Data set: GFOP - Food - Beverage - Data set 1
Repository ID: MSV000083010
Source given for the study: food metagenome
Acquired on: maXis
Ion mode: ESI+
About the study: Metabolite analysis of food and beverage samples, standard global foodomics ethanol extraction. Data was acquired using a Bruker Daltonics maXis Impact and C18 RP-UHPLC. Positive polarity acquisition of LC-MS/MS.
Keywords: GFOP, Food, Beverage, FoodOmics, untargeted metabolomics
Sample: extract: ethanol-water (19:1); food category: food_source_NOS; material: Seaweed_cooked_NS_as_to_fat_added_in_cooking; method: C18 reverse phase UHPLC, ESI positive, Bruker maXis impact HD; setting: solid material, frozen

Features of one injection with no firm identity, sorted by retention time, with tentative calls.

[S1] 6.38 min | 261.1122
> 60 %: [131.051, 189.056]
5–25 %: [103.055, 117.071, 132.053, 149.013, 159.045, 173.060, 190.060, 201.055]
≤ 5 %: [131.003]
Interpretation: Assigned ions: 201.055 C12H9O3+, 189.056 C11H9O3+, 173.060 C11H9O2+, 159.045 C10H7O2+, 131.051 C9H7O+, 103.055 C8H7+. [M+H]+ of C15H16O4; a weak lead is Isomeranzin, COc1ccc2ccc(=O)oc2c1CC(=O)C(C)C or something close to it. Likely class: Coumarins and derivatives.
Candidates, with the chance of each: Meranzin, COc1ccc2ccc(=O)oc2c1CC(O)C(C)(C)O as [M+H-H2O]+ (0.13) | Isomeranzin, COc1ccc2ccc(=O)oc2c1CC(=O)C(C)C as [M+H]+ (0.09) | Meranzin, COc1ccc2ccc(=O)oc2c1CC1OC1(C)C as [M+H]+ (0.08) | not listed (0.70)

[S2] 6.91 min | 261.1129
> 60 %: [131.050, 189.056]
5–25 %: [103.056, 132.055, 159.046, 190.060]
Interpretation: Fragment formulas: 189.056 C11H9O3+, 131.050 C9H7O+. [M+H]+ of C15H16O4; a weak lead is Isomeranzin, COc1ccc2ccc(=O)oc2c1CC(=O)C(C)C or something close to it. Likely class: Coumarins and derivatives.
Candidates, with the chance of each: Meranzin, COc1ccc2ccc(=O)oc2c1CC(O)C(C)(C)O as [M+H-H2O]+ (0.13) | Isomeranzin, COc1ccc2ccc(=O)oc2c1CC(=O)C(C)C as [M+H]+ (0.09) | Meranzin, COc1ccc2ccc(=O)oc2c1CC1OC1(C)C as [M+H]+ (0.08) | not listed (0.70)

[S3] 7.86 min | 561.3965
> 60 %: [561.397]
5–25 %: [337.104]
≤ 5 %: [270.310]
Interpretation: Tentative composition C28H58NaO9+. Another ion of the same compound would help confirm this.
